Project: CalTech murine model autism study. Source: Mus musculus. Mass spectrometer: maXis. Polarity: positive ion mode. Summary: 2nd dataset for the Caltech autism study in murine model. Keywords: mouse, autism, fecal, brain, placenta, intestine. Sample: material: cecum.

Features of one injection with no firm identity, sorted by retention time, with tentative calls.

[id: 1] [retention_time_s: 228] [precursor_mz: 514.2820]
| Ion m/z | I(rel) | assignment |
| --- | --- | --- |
| 126.021 | 0.61 | C2H8NO3S+ |
| 227.143 | 0.21 | C16H19O+ |
| 307.239 | 0.23 | C23H31+ |
| 335.235 | 0.37 | C24H31O+ |
| 353.249 | 0.36 |  |
| 478.262 | 1.00 | C26H40NO5S+ |
| 479.258 | 0.24 |  |
| 480.281 | 0.26 |  |
| 496.276 | 0.80 | C26H42NO6S+ |
| 514.284 | 0.73 | precursor |
$$$$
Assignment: Likely formula C26H43NO7S ([M+H]+, ion C26H44NO7S+). Likely class: Steroids and steroid derivatives. Confidence 0.81.
Chance of each structure for C26H43NO7S [M+H]+: CC(CCC(=O)NCCS(=O)(=O)O)C1CCC2C3C(=O)C(O)C4CC(O)CCC4(C)C3CCC12C (in silico) (0.11); 7-oxo-taurodeoxycholate, CC(CCC(=O)NCCS(=O)(=O)O)C1CCC2C3C(=O)CC4CC(O)CCC4(C)C3CC(O)C12C (0.09); not listed (0.80)

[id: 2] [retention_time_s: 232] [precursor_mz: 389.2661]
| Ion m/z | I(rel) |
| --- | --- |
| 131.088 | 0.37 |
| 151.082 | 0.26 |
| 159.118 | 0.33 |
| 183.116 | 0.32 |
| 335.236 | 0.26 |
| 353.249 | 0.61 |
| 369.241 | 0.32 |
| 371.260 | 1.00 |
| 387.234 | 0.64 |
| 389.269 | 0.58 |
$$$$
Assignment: Composition C24H37O4+; not identified further. This scan alone may not settle the call.

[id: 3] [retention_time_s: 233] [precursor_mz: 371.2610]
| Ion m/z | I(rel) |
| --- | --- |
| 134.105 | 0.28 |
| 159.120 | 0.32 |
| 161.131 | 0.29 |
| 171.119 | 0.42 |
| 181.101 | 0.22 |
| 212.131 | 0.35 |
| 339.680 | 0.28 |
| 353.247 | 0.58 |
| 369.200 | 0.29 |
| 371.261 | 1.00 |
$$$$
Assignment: Unassigned.

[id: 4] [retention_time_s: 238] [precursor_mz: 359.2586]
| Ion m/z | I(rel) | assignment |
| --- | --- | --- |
| 76.986 | 0.05 |  |
| 181.128 | 0.06 |  |
| 249.182 | 0.07 |  |
| 251.173 | 0.05 |  |
| 275.199 | 0.06 | C18H27O2+ |
| 299.207 | 0.07 |  |
| 337.135 | 0.07 |  |
| 341.247 | 1.00 | C23H33O2+ |
| 342.250 | 0.20 |  |
| 359.256 | 0.54 | precursor |
$$$$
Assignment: Likely formula C23H34O3 ([M+H]+, ion C23H35O3+). Confidence 0.79.

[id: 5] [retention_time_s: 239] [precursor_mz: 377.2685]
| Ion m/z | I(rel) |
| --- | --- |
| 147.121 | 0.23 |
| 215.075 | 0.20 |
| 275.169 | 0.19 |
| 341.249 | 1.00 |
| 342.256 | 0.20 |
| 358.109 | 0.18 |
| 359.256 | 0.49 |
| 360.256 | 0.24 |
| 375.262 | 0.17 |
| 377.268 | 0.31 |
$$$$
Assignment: Composition C23H37O4+; not identified further. Some main peaks are unassigned, so the spectrum may be mixed.

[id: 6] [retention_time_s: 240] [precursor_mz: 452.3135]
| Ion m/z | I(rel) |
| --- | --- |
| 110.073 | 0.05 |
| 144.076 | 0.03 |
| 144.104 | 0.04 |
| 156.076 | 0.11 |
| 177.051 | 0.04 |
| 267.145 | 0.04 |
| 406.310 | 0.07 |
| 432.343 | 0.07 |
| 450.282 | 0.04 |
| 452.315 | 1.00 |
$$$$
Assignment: Best ion formula, uncertain: C24H42N3O5+. This scan alone may not settle the call.

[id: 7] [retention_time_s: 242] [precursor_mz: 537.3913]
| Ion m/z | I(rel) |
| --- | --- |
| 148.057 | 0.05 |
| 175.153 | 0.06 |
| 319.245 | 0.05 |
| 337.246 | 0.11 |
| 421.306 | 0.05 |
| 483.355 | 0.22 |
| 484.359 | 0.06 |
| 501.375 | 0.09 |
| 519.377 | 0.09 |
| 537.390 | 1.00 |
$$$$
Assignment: Composition C30H53N2O6+; not identified further.

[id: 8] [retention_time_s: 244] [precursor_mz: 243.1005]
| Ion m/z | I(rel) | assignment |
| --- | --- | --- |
| 86.100 | 0.08 |  |
| 105.070 | 0.16 | C8H9+ |
| 107.048 | 0.63 | C7H7O+ |
| 121.064 | 0.09 | C8H9O+ |
| 123.044 | 1.00 | C7H7O2+ |
| 124.046 | 0.11 |  |
| 133.063 | 0.55 |  |
| 134.069 | 0.12 |  |
| 221.121 | 0.07 |  |
| 243.101 | 0.82 | precursor |
$$$$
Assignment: Likely formula C15H14O3 ([M+H]+, ion C15H15O3+). This scan alone may not settle the call. Confidence 0.85.
Chance of each structure for C15H14O3 [M+H]+: Equol, Oc1ccc(C2COc3cc(O)ccc3C2)cc1 (0.39); 3-(3-hydroxyphenyl)-3,4-dihydro-2H-1-benzopyran-7-ol, Oc1cccc(C2COc3cc(O)ccc3C2)c1 (0.05); not listed (0.56)

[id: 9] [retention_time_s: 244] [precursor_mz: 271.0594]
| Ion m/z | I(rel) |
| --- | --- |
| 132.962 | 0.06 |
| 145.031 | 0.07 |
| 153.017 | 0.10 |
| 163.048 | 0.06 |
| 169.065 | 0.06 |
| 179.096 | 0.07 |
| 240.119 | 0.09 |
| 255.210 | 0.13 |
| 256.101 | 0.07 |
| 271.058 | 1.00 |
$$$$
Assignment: Best ion formula, uncertain: C15H11O5+. This scan alone may not settle the call.

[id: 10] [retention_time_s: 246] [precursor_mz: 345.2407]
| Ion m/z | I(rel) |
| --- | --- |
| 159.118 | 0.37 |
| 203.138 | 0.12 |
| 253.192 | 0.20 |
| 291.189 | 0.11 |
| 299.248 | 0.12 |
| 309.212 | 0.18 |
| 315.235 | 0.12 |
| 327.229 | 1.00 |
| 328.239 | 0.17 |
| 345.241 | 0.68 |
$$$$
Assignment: Best ion formula, uncertain: C22H33O3+.

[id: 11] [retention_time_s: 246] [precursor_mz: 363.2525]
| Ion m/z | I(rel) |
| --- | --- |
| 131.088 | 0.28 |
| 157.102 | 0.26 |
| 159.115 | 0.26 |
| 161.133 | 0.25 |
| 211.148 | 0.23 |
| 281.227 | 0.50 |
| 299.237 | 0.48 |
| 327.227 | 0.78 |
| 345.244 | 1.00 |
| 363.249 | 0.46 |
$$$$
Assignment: Composition C22H35O4+; not identified further.

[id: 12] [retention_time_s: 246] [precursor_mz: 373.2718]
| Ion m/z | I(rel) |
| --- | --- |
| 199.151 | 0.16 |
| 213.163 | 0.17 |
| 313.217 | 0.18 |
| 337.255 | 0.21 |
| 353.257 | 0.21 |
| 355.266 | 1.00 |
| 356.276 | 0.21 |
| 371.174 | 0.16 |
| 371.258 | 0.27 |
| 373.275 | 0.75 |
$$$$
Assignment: Best ion formula, uncertain: C24H37O3+.

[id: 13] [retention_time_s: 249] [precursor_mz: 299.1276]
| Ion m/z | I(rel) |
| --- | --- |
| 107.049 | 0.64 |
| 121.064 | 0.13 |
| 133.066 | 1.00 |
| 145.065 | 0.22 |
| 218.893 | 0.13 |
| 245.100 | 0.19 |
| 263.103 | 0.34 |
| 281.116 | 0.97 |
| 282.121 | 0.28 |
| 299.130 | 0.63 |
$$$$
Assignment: Mass differences fit H2O to 281.116.

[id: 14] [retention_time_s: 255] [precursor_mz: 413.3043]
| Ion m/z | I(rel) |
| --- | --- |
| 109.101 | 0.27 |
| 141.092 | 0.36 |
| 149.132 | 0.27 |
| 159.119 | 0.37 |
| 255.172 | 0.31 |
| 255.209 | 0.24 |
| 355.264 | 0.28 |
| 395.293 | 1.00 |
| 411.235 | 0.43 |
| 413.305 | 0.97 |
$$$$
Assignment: Mass differences fit H2O to 395.293. Low-mass fragments fit 149.132 C11H17+, 109.101 C8H13+.

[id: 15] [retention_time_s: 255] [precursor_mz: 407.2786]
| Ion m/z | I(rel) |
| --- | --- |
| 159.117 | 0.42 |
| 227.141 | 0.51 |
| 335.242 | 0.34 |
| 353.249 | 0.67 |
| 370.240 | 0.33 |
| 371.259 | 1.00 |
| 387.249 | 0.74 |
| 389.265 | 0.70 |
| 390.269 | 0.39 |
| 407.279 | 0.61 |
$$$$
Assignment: Composition C24H39O5+; not identified further.

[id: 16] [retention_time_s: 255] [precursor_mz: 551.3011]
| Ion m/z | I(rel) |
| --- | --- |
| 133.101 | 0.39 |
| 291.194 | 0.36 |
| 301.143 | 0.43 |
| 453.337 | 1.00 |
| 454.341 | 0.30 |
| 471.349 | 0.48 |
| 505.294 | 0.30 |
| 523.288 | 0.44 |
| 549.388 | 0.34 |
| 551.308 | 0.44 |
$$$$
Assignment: Mass differences fit CH2O2 to 505.294. Low-mass fragments fit 133.101 C10H13+.

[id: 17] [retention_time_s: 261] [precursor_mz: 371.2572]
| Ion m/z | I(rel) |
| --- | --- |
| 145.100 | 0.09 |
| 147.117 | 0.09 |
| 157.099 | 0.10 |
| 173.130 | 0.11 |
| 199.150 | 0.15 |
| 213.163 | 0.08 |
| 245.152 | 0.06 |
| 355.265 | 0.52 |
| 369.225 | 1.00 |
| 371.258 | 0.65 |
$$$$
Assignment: Composition C24H35O3+; not identified further. This scan alone may not settle the call.

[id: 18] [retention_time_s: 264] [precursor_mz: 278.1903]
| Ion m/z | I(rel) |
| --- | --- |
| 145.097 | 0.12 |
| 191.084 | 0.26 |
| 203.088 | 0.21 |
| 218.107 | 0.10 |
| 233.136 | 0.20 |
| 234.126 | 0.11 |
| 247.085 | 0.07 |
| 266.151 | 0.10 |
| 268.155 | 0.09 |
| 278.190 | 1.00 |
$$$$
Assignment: Best ion formula, uncertain: C20H24N+.

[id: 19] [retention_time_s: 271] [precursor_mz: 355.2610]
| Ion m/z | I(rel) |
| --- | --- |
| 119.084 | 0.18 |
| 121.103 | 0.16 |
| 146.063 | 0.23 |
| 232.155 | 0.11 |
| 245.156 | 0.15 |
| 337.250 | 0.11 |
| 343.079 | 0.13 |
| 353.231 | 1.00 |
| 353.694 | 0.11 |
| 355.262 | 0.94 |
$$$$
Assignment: Best ion formula, uncertain: C22H36NaO2+. This scan alone may not settle the call. Some main peaks are unassigned, so the spectrum may be mixed.

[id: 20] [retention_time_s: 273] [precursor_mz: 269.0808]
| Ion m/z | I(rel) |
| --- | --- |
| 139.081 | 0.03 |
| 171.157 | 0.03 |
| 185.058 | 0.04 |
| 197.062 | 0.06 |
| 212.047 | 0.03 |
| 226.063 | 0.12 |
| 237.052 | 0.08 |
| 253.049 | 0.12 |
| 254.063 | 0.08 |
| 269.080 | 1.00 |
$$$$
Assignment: Likely formula C16H12O4 ([M+H]+, ion C16H13O4+).

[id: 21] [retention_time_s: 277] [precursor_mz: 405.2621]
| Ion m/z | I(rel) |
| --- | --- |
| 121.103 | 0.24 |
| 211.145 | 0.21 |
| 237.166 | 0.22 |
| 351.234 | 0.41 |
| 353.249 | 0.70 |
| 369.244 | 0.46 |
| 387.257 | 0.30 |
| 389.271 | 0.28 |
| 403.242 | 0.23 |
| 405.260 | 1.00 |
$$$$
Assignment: Likely formula C24H36O5 ([M+H]+, ion C24H37O5+).

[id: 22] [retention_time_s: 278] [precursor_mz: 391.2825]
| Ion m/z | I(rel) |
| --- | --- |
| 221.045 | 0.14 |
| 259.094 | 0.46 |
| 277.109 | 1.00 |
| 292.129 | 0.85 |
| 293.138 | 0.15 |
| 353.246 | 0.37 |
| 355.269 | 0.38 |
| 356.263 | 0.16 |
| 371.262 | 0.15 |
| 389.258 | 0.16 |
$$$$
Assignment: Composition C24H39O4+; not identified further. This scan alone may not settle the call. Some main peaks are unassigned, so the spectrum may be mixed.

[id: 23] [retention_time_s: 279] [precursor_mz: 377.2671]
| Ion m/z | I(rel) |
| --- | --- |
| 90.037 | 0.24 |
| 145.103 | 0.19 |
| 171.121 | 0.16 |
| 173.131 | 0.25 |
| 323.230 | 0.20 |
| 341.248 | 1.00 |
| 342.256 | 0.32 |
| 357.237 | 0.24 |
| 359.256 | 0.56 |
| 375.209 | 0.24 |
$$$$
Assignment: Likely formula C23H36O4 ([M+H]+, ion C23H37O4+). Some main peaks are unassigned, so the spectrum may be mixed.

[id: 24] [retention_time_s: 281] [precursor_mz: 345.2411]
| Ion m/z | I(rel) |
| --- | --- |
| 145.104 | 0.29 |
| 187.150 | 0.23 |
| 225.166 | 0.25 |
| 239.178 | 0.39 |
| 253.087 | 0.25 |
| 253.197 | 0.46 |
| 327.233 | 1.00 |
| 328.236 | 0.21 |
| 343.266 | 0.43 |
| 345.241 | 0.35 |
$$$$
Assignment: Composition C22H33O3+; not identified further. Some main peaks are unassigned, so the spectrum may be mixed.

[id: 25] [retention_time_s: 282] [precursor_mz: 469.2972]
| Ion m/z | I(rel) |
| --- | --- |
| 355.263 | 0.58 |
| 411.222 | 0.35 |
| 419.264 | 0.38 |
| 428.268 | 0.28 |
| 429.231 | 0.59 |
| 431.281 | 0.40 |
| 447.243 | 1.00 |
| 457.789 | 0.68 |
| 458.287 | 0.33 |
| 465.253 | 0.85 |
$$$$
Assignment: No confident match or formula.

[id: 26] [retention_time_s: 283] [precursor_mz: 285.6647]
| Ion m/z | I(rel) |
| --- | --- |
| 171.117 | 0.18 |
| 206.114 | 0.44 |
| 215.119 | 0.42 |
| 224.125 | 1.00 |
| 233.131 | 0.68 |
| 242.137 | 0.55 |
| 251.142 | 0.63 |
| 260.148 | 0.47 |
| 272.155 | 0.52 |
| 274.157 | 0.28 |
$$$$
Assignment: Unknown.

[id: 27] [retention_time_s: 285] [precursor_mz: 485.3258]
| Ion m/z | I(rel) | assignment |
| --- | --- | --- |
| 111.080 | 0.26 | C7H11O+ |
| 159.115 | 0.24 | C12H15+ |
| 161.134 | 0.17 |  |
| 173.133 | 0.31 | C13H17+ |
| 201.164 | 0.30 | C15H21+ |
| 439.322 | 0.24 | C29H43O3+ |
| 455.315 | 0.23 | C29H43O4+ |
| 467.315 | 1.00 | C30H43O4+ |
| 468.320 | 0.20 |  |
| 485.326 | 0.84 | precursor |
$$$$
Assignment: Likely formula C30H44O5 ([M+H]+, ion C30H45O5+). Likely class: Prenol lipids. Confidence 0.79.

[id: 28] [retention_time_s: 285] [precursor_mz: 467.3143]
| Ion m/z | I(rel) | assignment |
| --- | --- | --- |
| 149.131 | 0.11 | C11H17+ |
| 159.118 | 0.11 | C12H15+ |
| 173.133 | 0.19 | C13H17+ |
| 215.179 | 0.15 | C16H23+ |
| 393.280 | 0.13 | C27H37O2+ |
| 411.289 | 0.14 | C27H39O3+ |
| 429.298 | 0.13 | C27H41O4+ |
| 446.281 | 0.20 |  |
| 447.233 | 0.14 |  |
| 467.312 | 1.00 | precursor |
$$$$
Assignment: Best ion formula, uncertain: C30H43O4+. Confidence 0.84.

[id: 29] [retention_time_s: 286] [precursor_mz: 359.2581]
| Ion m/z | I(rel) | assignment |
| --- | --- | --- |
| 171.116 | 0.10 | C13H15+ |
| 185.135 | 0.10 |  |
| 213.162 | 0.11 | C16H21+ |
| 231.135 | 0.09 |  |
| 239.181 | 0.07 |  |
| 281.223 | 0.12 |  |
| 323.237 | 0.13 | C23H31O+ |
| 341.248 | 1.00 | C23H33O2+ |
| 342.251 | 0.24 |  |
| 359.258 | 0.31 | precursor |
$$$$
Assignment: Composition C23H35O3+; not identified further. This scan alone may not settle the call. Confidence 0.97.

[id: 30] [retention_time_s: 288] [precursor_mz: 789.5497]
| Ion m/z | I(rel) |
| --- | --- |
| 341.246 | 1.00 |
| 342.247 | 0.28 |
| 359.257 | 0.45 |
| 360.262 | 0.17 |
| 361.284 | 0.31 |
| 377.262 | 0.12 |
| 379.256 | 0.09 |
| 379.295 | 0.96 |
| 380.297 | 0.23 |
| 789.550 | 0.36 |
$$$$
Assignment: Best ion formula, uncertain: C46H77O10+. Some main peaks are unassigned, so the spectrum may be mixed.
